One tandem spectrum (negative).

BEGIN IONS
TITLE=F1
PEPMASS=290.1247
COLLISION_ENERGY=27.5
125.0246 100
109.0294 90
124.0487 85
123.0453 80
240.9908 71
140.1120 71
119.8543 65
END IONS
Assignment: Ion formula probably C12H20NO7-.

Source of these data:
Study organism: Saraca dives
Instrument: Q Exactive
Study: Reference metabolome of Saraca dives, several tissues, redundant spectra removed
